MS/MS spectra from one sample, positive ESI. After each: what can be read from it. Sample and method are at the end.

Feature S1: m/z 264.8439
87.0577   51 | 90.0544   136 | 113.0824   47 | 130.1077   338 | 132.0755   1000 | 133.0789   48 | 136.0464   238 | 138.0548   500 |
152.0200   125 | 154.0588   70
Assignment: Formula: undetermined. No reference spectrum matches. Observed at 15 s.

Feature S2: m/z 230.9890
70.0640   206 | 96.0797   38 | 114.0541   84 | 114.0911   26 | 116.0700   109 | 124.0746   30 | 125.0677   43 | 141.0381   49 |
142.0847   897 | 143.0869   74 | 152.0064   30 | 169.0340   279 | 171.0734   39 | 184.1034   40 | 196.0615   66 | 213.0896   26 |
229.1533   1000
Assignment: Formula: undetermined. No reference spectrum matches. Observed at 18 s.

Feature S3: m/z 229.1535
70.0646   192 = C4H8N+ | 96.0798   68 = C6H10N+ | 98.0585   27 | 114.0539   85 = C5H8NO2+ | 114.0897   38 | 116.0693   25 | 124.0744   44 = C7H10NO+ | 142.0846   1000 = C7H12NO2+ loss of C4H9NO |
143.0875   54 | 170.0791   40 = C8H12NO3+ loss of C3H9N | 229.1537   796 = precursor
Assignment: Tentatively Tmap, CC(C(=O)N1CCCC1C(=O)[O-])[N+](C)(C)C (C11H21N2O3, [M]+). Observed at 22 s.
Candidates, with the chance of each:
Tmap, CC(C(=O)N1CCCC1C(=O)[O-])[N+](C)(C)C as [M]+: 0.69
C[N+](C)(C)CCC(=O)N1CCCC1C(=O)O as [M]+ (in silico): 0.03
other: 0.28

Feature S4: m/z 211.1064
68.0510   35 | 70.0649   55 = C4H8N+ | 84.0505   30 | 85.0597   29 | 86.0583   202 = C4H8NO+ | 91.0498   26 | 92.0499   25 | 96.0423   33 |
98.0590   340 = C5H8NO+ | 108.0425   64 = C6H6NO+ | 109.0515   87 | 109.0764   35 | 114.0531   301 = C5H8NO2+ loss of C5H7NO | 115.0557   26 | 118.0634   30 | 120.0414   40 |
121.0736   28 | 126.0547   24 | 136.0380   50 = C7H6NO2+ loss of C3H9NO | 136.0752   35 | 137.0715   61 | 138.0540   158 = C7H8NO2+ loss of C3H7NO | 146.0566   40 | 147.0589   26 |
150.0412   232 = C7H6N2O2+• | 165.0643   1000 = C8H9N2O2+ loss of C2H6O | 166.0670   50 | 167.0764   55 | 170.0788   465 = C8H12NO3+ loss of C2H3N | 185.1017   79 | 211.1066   521 = precursor
Assignment: Best ion formula, uncertain: C10H15N2O3+. Observed at 29 s.

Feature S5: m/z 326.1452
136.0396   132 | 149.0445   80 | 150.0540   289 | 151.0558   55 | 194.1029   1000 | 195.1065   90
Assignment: Mass differences fit C5H8O4 to 194.1029. Formula: undetermined. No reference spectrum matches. Observed at 31 s.

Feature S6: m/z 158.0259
70.9938   47 = C3H3S+ loss of C3H5NO2 | 100.0722   92 | 112.0203   348 = C5H6NS+ loss of CH2O2 | 113.0044   42 = C5H5OS+ loss of CH3NO | 113.0279   1000 | 114.0312   79 | 115.0233   47 | 139.9913   32 |
140.0153   110 = C6H6NOS+ loss of H2O | 158.0262   599 = precursor
Assignment: Likely Cc1ncsc1CC(=O)O (C6H7NO2S, [M+H]+). Observed at 34 s.
Candidates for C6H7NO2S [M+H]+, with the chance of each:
Cc1ncsc1CC(=O)O: 0.74
other: 0.26

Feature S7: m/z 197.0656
65.0372   28 | 69.0429   29 | 93.0318   107 | 97.0255   27 | 111.0422   136 | 112.0475   58 | 121.0294   690 | 122.0321   62 |
125.0214   27 | 140.0441   1000 = C5H6N3O2+ loss of C2H3NO | 141.0466   65 | 158.0571   33 | 182.0413   84 | 197.0655   188 = precursor
Assignment: Tentatively 1,7-dimethyluric acid, Cn1c(=O)[nH]c2[nH]c(=O)n(C)c2c1=O (C7H8N4O3, [M+H]+). Observed at 48 s.
Candidates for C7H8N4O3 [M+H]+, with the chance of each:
1,7-dimethyluric acid, Cn1c(=O)[nH]c2[nH]c(=O)n(C)c2c1=O: 0.63
1,3-dimethyluric acid, Cn1c(=O)c2[nH]c(=O)[nH]c2n(C)c1=O: 0.04
other: 0.33

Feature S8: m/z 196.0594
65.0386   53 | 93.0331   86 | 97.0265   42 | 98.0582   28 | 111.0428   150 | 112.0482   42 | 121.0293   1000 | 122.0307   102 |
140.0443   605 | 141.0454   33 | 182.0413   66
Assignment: Composition C9H10NO4+; not identified further. A better scan would help confirm this. Observed at 50 s.

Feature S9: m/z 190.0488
89.0360   43 | 116.0476   291 = C8H6N+ loss of C2H2O3 | 119.0273   42 | 120.0777   42 | 144.0429   614 = C9H6NO+ loss of CH2O2 | 145.0483   99 | 162.0535   1000 = C9H8NO2+ loss of CO | 163.0575   133
Assignment: Likely Kynurenic acid, O=C(O)c1cc(=O)c2ccccc2[nH]1 (C10H7NO3, [M+H]+). Observed at 76 s.
Candidates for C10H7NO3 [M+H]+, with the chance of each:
Kynurenic acid, O=C(O)c1cc(=O)c2ccccc2[nH]1: 0.79
8-hydroxy-2-quinolinecarboxylic acid, O=C(O)c1ccc2cccc(O)c2n1: 0.05
other: 0.16

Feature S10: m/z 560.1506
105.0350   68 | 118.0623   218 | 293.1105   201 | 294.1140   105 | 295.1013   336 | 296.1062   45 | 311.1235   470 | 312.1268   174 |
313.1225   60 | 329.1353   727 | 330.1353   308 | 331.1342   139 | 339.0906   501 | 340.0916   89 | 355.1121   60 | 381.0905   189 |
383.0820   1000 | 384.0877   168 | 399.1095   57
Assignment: Ranked ion formulas (unconfirmed): C28H27NNaO10+ (score 0.10, explains 97%). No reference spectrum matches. Observed at 88 s.

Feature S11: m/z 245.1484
76.0194   30 | 81.0691   53 = C6H9+ | 83.0599   64 = C4H7N2+ | 84.0436   562 = C4H6NO+ | 85.0489   44 | 88.0748   26 | 97.0090   67 | 97.0382   146 = C4H5N2O+ |
105.0715   41 | 112.0201   50 | 116.1060   85 = C6H14NO+ | 123.0247   206 | 129.0643   60 = C5H9N2O2+ | 130.0489   1000 = C5H8NO3+ | 138.0377   34 | 139.0560   73 |
147.0758   75 = C5H11N2O3+ loss of C6H10O | 148.0745   30 | 149.0385   51 | 156.0828   41 | 166.0660   156 | 167.0512   102 | 182.0659   28 | 184.0785   127 |
185.0736   27 | 192.0469   27 | 199.0892   166 | 209.0734   77 | 227.0835   663 | 228.0857   70
Assignment: Likely hexanoylglutamine, CCCCCC(=O)NC(CCC(N)=O)C(=O)O or a close isomer (C11H20N2O4, [M+H]+). Class: Carboxylic acids and derivatives. Observed at 151 s.
Candidates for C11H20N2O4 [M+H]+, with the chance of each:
hexanoylglutamine, CCCCCC(=O)NC(CCC(N)=O)C(=O)O: 0.42
isocaproylglutamine, CC(C)CCC(=O)NC(CCC(N)=O)C(=O)O: 0.09
other: 0.49

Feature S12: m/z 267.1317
84.0787   43 = C5H10N+ | 103.0522   45 = C8H7+ | 106.0644   21 | 119.0721   21 | 130.0839   25 | 131.0480   132 = C9H7O+ | 132.0531   30 | 134.0949   1000 = C9H12N+ |
135.0978   104 | 144.9897   20 | 148.0503   31 | 161.1062   220 = C10H13N2+ | 162.0907   194 = C10H12NO+ | 163.0740   76 = C10H11O2+ | 179.1158   21 | 191.0685   123 = C11H11O3+ loss of C2H8N2O |
197.1279   117 = C10H17N2O2+ loss of C3H2O2
Assignment: Best ion formula, uncertain: C13H19N2O4+. This spectrum alone may not be enough to confirm it. Observed at 194 s.
Candidates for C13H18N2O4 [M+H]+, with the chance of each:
COC(=O)c1cc(NC(CC(C)C)C(=O)O)ccn1: 0.12
COC(=O)c1ccc(NC(CC(C)C)C(=O)O)cn1 (in silico): 0.11
other: 0.77

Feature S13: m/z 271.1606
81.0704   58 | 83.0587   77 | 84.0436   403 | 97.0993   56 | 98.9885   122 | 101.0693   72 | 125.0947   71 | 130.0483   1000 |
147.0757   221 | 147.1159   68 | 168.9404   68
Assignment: Small ions: 101.0693 C4H9N2O+, 97.0993 C7H13+. Formula: undetermined. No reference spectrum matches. Observed at 204 s.

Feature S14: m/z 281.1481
84.0807   65 = C5H10N+ | 120.0785   30 | 130.0849   39 | 134.0951   1000 = C9H12N+ | 135.0979   81 | 148.1106   356 = C10H14N+ | 149.0207   27 | 149.1178   28 |
166.1203   50 = C10H16NO+ | 175.1222   93 = C11H15N2+ | 176.1057   255 = C11H14NO+ | 197.1271   147 = C10H17N2O2+ loss of C4H4O2 | 211.1444   89 | 221.1263   23 | 239.1396   74 | 253.1496   29
Assignment: Ion C14H21N2O4+, likely [M+H]+ of C14H20N2O4; structure open. Observed at 214 s.
Candidates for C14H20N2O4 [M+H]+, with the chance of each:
CC(=O)NC(CCCCn1c(C)ccc1C=O)C(=O)O (in silico): 0.17
other: 0.83

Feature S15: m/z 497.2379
99.0808   24 | 117.0688   68 = C9H9+ | 141.0165   47 = C6H5O4+ | 143.0839   48 = C11H11+ | 155.0841   30 | 157.1035   24 | 159.1150   100 = C12H15+ | 161.1312   53 = C12H17+ |
175.1090   35 | 185.1286   25 | 197.1278   33 | 199.1464   177 = C15H19+ | 200.1504   37 | 201.1237   22 | 203.1094   22 | 209.1326   27 |
211.1480   37 | 227.1414   145 = C16H19O+ | 228.1434   53 | 229.1217   41 = C15H17O2+ | 229.1563   31 | 229.1950   79 | 239.1787   380 = C18H23+ | 240.1814   89 |
245.1534   131 | 246.1553   26 | 257.1887   1000 = C18H25O+ | 258.1915   191 | 267.1729   56 = C19H23O+ | 268.1753   26 | 275.1993   23 | 285.1843   475 = C19H25O2+ |
286.1865   96 | 303.1946   348 = C19H27O3+ | 304.2008   83 | 321.2013   23
Assignment: Ion C25H37O10+, likely [M+H]+ of C25H36O10; structure open. Observed at 227 s.

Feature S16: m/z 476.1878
107.0453   35 | 119.0818   35 | 123.0824   41 | 182.0920   33 | 300.1577   1000 = C18H22NO3+ | 301.1519   174 | 302.1608   51 | 303.1965   33 |
476.1880   43 = precursor
Assignment: Ion C22H31NNaO9+, likely [M+Na]+ of C22H31NO9; structure open. Another ion of the same compound would help confirm this. Observed at 232 s.

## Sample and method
Organism or sample type: Homo sapiens
MS platform: maXis
Treatment: storage in freezer for 3 months
Material: urine
Dataset: Urine Storage Study 5.16.22
